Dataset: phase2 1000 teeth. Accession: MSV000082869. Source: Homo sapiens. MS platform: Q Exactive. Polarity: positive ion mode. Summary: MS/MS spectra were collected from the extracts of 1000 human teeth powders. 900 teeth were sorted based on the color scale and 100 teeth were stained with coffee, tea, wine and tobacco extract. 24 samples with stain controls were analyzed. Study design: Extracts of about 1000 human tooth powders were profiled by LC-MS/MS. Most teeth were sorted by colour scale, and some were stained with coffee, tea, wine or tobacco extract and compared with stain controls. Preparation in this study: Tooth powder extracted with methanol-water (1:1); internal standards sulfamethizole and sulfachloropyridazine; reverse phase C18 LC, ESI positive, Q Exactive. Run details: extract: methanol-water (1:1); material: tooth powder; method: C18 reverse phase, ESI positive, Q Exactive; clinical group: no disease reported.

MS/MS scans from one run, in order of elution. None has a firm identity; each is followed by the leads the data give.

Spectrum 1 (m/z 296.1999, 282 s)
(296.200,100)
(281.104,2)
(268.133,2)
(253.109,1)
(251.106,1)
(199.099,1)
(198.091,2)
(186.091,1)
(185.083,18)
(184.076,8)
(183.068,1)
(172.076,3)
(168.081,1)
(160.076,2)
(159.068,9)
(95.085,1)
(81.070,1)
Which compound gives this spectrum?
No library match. Ranked ion formulas (unconfirmed): C20H26NO+ (82% of fragment height). Top candidate: [M+H]+ of C20H25NO. Assuming C20H26NO+: fragment formulas: 198.091 C13H12NO+, 184.076 C12H10NO+, 172.076 C11H10NO+, 160.076 C10H10NO+, 95.085 C7H11+, 81.070 C6H9+.

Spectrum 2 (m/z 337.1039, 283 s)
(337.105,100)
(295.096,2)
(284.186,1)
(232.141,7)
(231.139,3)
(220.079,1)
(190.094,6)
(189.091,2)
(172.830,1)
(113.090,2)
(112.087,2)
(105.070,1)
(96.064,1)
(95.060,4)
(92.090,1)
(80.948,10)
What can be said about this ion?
Ion formula C18H18NaO5+; adduct and structure open. This scan alone may not settle the call.

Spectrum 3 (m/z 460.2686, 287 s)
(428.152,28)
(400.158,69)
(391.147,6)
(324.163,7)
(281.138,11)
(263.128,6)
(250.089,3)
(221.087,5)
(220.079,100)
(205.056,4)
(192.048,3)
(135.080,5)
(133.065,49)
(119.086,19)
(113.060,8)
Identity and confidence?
Best ion formula, uncertain: C26H38NO6+. This scan alone may not settle the call. Some main peaks are unassigned, so the spectrum may be mixed.
